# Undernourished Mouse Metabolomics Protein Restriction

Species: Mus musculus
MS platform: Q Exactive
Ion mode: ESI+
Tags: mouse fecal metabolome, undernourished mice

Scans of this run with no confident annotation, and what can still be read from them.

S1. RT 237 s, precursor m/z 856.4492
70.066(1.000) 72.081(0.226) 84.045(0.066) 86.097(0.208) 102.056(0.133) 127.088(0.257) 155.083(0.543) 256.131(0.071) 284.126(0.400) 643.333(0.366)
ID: Likely formula C37H61N9O14 ([M+H]+, ion C37H62N9O14+). This scan alone may not settle the call. Estimated probability 0.85.
Assigned peaks: m/z 70.066 C4H8N+ | m/z 72.081 C4H10N+ | m/z 84.045 C4H6NO+ | m/z 86.097 C5H12N+ | m/z 102.056 C4H8NO2+ | m/z 127.088 C6H11N2O+ | m/z 155.083 C7H11N2O2+

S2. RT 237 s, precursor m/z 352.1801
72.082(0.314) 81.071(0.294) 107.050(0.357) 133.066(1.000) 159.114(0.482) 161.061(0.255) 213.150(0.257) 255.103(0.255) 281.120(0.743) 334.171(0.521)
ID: Tentative composition C18H26NO6+. Estimated probability 0.86.
Assigned peaks: m/z 81.071 C6H9+ | m/z 107.050 C7H7O+ | m/z 133.066 C9H9O+ | m/z 161.061 C10H9O2+ (C8H17NO4 lost) | m/z 213.150 C12H21O3+ (C6H5NO3 lost) | m/z 255.103 C16H15O3+ (C2H11NO3 lost) | m/z 281.120 C18H17O3+ (H9NO3 lost)

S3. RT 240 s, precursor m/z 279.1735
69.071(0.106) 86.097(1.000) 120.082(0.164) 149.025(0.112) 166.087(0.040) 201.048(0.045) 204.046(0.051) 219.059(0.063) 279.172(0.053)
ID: Tentative composition C15H23N2O3+. This scan alone may not settle the call. Estimated probability 0.52.
Assigned peaks: m/z 69.071 C5H9+ | m/z 86.097 C5H12N+ (C10H11NO3 lost) | m/z 120.082 C8H10N+ (C7H13NO3 lost) | m/z 149.025 C8H5O3+ (C7H18N2 lost) | m/z 166.087 C9H12NO2+ (C6H11NO lost) | m/z 279.172 C15H23N2O3+ precursor
Ranked candidates for C15H22N2O3 [M+H]+: H-Ile-Phe, CCC(C)C(N)C(=O)NC(Cc1ccccc1)C(=O)O: 0.16 | H-Leu-Phe-OH, CC(C)CC(N)C(=O)NC(Cc1ccccc1)C(=O)O: 0.10 | not listed: 0.74

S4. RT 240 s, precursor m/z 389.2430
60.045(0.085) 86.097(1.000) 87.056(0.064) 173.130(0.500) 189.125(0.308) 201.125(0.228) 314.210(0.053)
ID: Likely formula C17H32N4O6 ([M+H]+, ion C17H33N4O6+). Class: Polypeptides. Estimated probability 0.90.
Assigned peaks: m/z 60.045 C2H6NO+ | m/z 86.097 C5H12N+ | m/z 87.056 C3H7N2O+ | m/z 173.130 C8H17N2O2+ | m/z 189.125 C8H17N2O3+ | m/z 314.210 C15H28N3O4+ (C2H5NO2 lost)

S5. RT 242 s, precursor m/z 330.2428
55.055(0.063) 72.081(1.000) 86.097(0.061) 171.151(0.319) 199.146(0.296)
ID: Tentative composition C16H32N3O4+. This scan alone may not settle the call. Estimated probability 0.65.
Assigned peaks: m/z 55.055 C4H7+ | m/z 72.081 C4H10N+ | m/z 86.097 C5H12N+ | m/z 171.151 C9H19N2O+ (C7H13NO3 lost) | m/z 199.146 C10H19N2O2+ (C6H13NO2 lost)

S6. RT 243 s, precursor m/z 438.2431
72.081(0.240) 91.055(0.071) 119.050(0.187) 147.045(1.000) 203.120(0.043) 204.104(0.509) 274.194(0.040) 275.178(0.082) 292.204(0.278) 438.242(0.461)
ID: Tentatively Dicoumaroyl Spermidine, O=C(C=Cc1ccc(O)cc1)NCCCCNCCCNC(=O)C=Cc1ccc(O)cc1 (C25H31N3O4, [M+H]+). Estimated probability 0.53.
Assigned peaks: m/z 72.081 C4H10N+ | m/z 91.055 C7H7+ | m/z 119.050 C8H7O+ | m/z 147.045 C9H7O2+ | m/z 203.120 C12H15N2O+ | m/z 204.104 C12H14NO2+ | m/z 274.194 C16H24N3O+ (C9H8O3 lost) | m/z 438.242 C25H32N3O4+ precursor
Ranked candidates for C25H31N3O4 [M+H]+: Dicoumaroyl Spermidine, O=C(C=Cc1ccc(O)cc1)NCCCCNCCCNC(=O)C=Cc1ccc(O)cc1: 0.53 | O=C1CC(c2ccc(O)cc2)NCCCN(C(=O)C=Cc2ccc(O)cc2)CCCCN1: 0.09 | O=C1CC(c2ccc(O)cc2)NCCCCN(C(=O)C=Cc2ccc(O)cc2)CCCN1 (in silico): 0.03 | not listed: 0.35

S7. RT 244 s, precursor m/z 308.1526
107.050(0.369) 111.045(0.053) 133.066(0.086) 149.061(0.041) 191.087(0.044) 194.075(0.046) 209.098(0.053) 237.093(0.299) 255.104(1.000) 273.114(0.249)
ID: Likely formula C16H18O5 ([M+NH4]+, ion C16H22NO5+). Estimated probability 0.87.
Assigned peaks: m/z 107.050 C7H7O+ | m/z 111.045 C6H7O2+ (C10H15NO3 lost) | m/z 133.066 C9H9O+ (C7H13NO4 lost) | m/z 149.061 C9H9O2+ (C7H13NO3 lost) | m/z 191.087 C15H11+ (CH11NO5 lost) | m/z 209.098 C15H13O+ (CH9NO4 lost) | m/z 237.093 C16H13O2+ (H9NO3 lost) | m/z 255.104 C16H15O3+ (2 H2O + NH3 lost) | m/z 273.114 C16H17O4+ (H2O + NH3 lost)

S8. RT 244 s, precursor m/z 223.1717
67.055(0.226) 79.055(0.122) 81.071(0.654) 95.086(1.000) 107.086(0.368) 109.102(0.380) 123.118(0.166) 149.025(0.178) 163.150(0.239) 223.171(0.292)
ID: Likely formula C14H22O2 ([M+H]+, ion C14H23O2+). Estimated probability 0.77.
Assigned peaks: m/z 67.055 C5H7+ (C9H16O2 lost) | m/z 79.055 C6H7+ (C8H16O2 lost) | m/z 81.071 C6H9+ (C8H14O2 lost) | m/z 95.086 C7H11+ (C7H12O2 lost) | m/z 107.086 C8H11+ (C6H12O2 lost) | m/z 109.102 C8H13+ (C6H10O2 lost) | m/z 123.118 C9H15+ (C5H8O2 lost) | m/z 163.150 C12H19+ (C2H4O2 lost) | m/z 223.171 C14H23O2+ precursor

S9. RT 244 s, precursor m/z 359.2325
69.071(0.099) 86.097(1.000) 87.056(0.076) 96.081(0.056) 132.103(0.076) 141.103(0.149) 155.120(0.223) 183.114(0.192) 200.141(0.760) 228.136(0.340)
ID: Likely formula C16H30N4O5 ([M+H]+, ion C16H31N4O5+). This scan alone may not settle the call. Estimated probability 0.79.
Assigned peaks: m/z 69.071 C5H9+ | m/z 86.097 C5H12N+ | m/z 87.056 C3H7N2O+ | m/z 96.081 C6H10N+ | m/z 132.103 C6H14NO2+ | m/z 141.103 C7H13N2O+ | m/z 155.120 C8H15N2O+ | m/z 183.114 C9H15N2O2+ (C7H16N2O3 lost) | m/z 228.136 C10H18N3O3+ (C6H13NO2 lost)
Ranked candidates for C16H30N4O5 [M+H]+: Leu-Asn-Ile, CCC(C)C(NC(=O)C(CC(N)=O)NC(=O)C(N)CC(C)C)C(=O)O: 0.13 | Ile-Asn-Ile, CCC(C)C(N)C(=O)NC(CC(N)=O)C(=O)NC(C(=O)O)C(C)CC: 0.08 | Ile-Asn-Leu, CCC(C)C(N)C(=O)NC(CC(N)=O)C(=O)NC(CC(C)C)C(=O)O: 0.05 | Leu-Asn-Leu, CC(C)CC(N)C(=O)NC(CC(N)=O)C(=O)NC(CC(C)C)C(=O)O: 0.04 | not listed: 0.70

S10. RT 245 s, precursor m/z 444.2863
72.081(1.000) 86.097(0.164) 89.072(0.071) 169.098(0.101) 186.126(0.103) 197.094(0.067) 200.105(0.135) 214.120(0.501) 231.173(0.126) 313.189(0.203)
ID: Likely formula C20H37N5O6 ([M+H]+, ion C20H38N5O6+). This scan alone may not settle the call. Estimated probability 0.90.
Assigned peaks: m/z 72.081 C4H10N+ | m/z 86.097 C5H12N+ | m/z 89.072 C3H9N2O+ | m/z 169.098 C8H13N2O2+ | m/z 197.094 C9H13N2O3+

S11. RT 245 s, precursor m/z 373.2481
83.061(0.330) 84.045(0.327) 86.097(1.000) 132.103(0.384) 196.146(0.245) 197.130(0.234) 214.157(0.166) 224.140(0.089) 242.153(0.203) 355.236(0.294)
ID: [M+H]+ of C17H32N4O5; a weak lead is Gln-Leu-Ile, CCC(C)C(NC(=O)C(CC(C)C)NC(=O)C(N)CCC(N)=O)C(=O)O or something close to it. Estimated probability 0.52.
Assigned peaks: m/z 83.061 C4H7N2+ | m/z 84.045 C4H6NO+ | m/z 86.097 C5H12N+ | m/z 132.103 C6H14NO2+ | m/z 197.130 C10H17N2O2+ (C7H16N2O3 lost) | m/z 224.140 C11H18N3O2+ (C6H15NO3 lost) | m/z 355.236 C17H31N4O4+ (H2O lost)
Ranked candidates for C17H32N4O5 [M+H]+: Gln-Ile-Leu, CCC(C)C(NC(=O)C(N)CCC(N)=O)C(=O)NC(CC(C)C)C(=O)O: 0.08 | Gln-Leu-Ile, CCC(C)C(NC(=O)C(CC(C)C)NC(=O)C(N)CCC(N)=O)C(=O)O: 0.05 | Gln-Leu-Leu, CC(C)CC(NC(=O)C(CC(C)C)NC(=O)C(N)CCC(N)=O)C(=O)O: 0.05 | not listed: 0.82

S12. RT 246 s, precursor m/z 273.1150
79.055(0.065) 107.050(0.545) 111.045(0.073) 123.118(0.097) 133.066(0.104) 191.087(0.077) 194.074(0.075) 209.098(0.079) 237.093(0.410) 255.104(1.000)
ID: Likely formula C16H16O4 ([M+H]+, ion C16H17O4+). This scan alone may not settle the call. Estimated probability 0.77.
Assigned peaks: m/z 79.055 C6H7+ (C10H10O4 lost) | m/z 107.050 C7H7O+ (C9H10O3 lost) | m/z 111.045 C6H7O2+ (C10H10O2 lost) | m/z 133.066 C9H9O+ (C7H8O3 lost) | m/z 191.087 C15H11+ (CH6O4 lost) | m/z 209.098 C15H13O+ (CH2O2 + H2O lost) | m/z 237.093 C16H13O2+ (2 H2O lost) | m/z 255.104 C16H15O3+ (H2O lost)

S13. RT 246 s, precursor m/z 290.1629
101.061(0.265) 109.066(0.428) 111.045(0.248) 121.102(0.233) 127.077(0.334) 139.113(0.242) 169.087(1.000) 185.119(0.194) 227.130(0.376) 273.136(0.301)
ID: Tentative composition C13H24NO6+. This scan alone may not settle the call. Estimated probability 0.73.
Assigned peaks: m/z 101.061 C5H9O2+ (C8H15NO4 lost) | m/z 109.066 C7H9O+ (C6H15NO5 lost) | m/z 111.045 C6H7O2+ (C7H17NO4 lost) | m/z 121.102 C9H13+ (C4H11NO6 lost) | m/z 127.077 C7H11O2+ (C6H13NO4 lost) | m/z 139.113 C9H15O+ (C4H9NO5 lost) | m/z 169.087 C9H13O3+ (C4H11NO3 lost) | m/z 185.119 C10H17O3+ (C3H7NO3 lost) | m/z 227.130 C12H19O4+ (CH5NO2 lost) | m/z 273.136 C13H21O6+ (NH3 lost)

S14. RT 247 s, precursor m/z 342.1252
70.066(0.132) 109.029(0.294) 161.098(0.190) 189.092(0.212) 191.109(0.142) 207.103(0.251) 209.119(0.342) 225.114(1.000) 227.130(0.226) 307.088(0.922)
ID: Tentative composition C12H24NO8S+. Estimated probability 0.59.
Assigned peaks: m/z 109.029 C6H5O2+ | m/z 189.092 C9H17O2S+ (C3H7NO6 lost) | m/z 191.109 C9H19O2S+ (C3H5NO6 lost) | m/z 207.103 C9H19O3S+ (C3H5NO5 lost) | m/z 209.119 C9H21O3S+ (C3H3NO5 lost) | m/z 225.114 C9H21O4S+ (C3H3NO4 lost) | m/z 307.088 C12H19O7S+ (H2O + NH3 lost)
Ranked candidates for C12H20O8S [M+NH4]+: O=C(O)CCCCCCCC(=O)CC(C(=O)O)S(=O)(=O)O (in silico): 0.11 | not listed: 0.89

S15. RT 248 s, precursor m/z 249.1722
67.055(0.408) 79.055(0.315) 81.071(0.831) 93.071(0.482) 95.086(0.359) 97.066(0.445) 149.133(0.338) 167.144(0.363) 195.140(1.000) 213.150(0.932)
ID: Likely formula C12H24O5 ([M+H]+, ion C12H25O5+). This scan alone may not settle the call. Estimated probability 0.83.
Assigned peaks: m/z 67.055 C5H7+ (C7H18O5 lost) | m/z 79.055 C6H7+ (C6H18O5 lost) | m/z 81.071 C6H9+ (C6H16O5 lost) | m/z 93.071 C7H9+ (C5H16O5 lost) | m/z 95.086 C7H11+ (C5H14O5 lost) | m/z 97.066 C6H9O+ (C6H16O4 lost) | m/z 149.133 C11H17+ (CH8O5 lost) | m/z 167.144 C11H19O+ (CH6O4 lost) | m/z 195.140 C12H19O2+ (3 H2O lost) | m/z 213.150 C12H21O3+ (2 H2O lost)
Ranked candidates for C12H24O5 [M+H]+: O=C(O)CCCCCCCCC(O)C(O)CO (in silico): 0.07 | O=C(O)CCCCCCCC(O)C(O)CCO (in silico): 0.03 | not listed: 0.90
